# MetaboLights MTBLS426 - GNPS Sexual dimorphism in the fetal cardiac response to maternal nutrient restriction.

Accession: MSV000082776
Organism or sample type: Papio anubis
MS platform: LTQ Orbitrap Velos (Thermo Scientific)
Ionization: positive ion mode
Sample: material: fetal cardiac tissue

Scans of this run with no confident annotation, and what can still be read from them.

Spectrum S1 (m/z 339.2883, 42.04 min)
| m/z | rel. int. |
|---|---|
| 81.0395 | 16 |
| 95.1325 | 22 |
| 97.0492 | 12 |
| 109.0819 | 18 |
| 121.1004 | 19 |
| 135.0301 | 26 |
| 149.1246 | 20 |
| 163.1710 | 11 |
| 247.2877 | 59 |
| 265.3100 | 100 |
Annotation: Composition C21H39O3+; not identified further. This scan alone may not settle the call. Much of the strong signal is not assigned to this ion.

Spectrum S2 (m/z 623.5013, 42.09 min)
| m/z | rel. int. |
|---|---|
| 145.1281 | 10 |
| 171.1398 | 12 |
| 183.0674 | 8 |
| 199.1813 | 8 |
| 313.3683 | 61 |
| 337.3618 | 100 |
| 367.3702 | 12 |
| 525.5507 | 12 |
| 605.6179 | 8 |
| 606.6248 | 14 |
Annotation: Composition C41H67O4+; not identified further. This scan alone may not settle the call. Much of the strong signal is not assigned to this ion.

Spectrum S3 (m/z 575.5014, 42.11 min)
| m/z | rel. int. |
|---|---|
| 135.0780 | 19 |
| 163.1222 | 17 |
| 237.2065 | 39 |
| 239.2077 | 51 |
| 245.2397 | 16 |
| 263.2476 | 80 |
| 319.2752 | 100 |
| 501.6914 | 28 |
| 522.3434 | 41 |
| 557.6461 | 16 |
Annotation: Composition C37H67O4+; not identified further. This scan alone may not settle the call. Much of the strong signal is not assigned to this ion.

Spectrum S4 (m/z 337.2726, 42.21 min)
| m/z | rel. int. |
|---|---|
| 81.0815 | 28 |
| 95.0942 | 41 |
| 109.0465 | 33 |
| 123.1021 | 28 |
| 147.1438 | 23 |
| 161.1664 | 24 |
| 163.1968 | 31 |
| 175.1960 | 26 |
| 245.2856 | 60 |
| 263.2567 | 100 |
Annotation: Tentative composition C21H37O3+. Much of the strong signal is not assigned to this ion.

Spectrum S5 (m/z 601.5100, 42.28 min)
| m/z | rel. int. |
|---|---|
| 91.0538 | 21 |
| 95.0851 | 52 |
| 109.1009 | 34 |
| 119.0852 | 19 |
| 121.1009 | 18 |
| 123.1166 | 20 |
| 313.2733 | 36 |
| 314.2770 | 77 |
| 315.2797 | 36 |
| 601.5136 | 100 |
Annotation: Low-mass fragments fit 123.1166 C9H15+, 121.1009 C9H13+, 119.0852 C9H11+, 109.1009 C8H13+, 95.0851 C7H11+, 91.0538 C7H7+.

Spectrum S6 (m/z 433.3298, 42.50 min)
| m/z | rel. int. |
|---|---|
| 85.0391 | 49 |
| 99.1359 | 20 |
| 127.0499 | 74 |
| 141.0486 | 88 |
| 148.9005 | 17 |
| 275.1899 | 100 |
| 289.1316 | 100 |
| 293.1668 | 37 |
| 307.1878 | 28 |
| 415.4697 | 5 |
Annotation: Low-mass fragments fit 127.0499 C5H7N2O2+, 85.0391 C3H5N2O+.

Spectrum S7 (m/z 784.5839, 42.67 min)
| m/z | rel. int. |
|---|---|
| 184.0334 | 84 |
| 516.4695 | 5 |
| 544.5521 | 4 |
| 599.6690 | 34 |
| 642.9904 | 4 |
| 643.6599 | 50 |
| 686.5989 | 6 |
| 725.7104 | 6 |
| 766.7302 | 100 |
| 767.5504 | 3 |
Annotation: Tentative composition C44H83NO8P+. This scan alone may not settle the call. Much of the strong signal is not assigned to this ion.

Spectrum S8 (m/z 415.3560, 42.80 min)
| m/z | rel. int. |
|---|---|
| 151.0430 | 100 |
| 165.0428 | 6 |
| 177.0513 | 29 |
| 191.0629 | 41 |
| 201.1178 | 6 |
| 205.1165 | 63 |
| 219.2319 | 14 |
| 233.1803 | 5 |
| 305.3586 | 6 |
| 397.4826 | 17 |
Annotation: Composition C28H47O2+; not identified further. This scan alone may not settle the call. Much of the strong signal is not assigned to this ion.
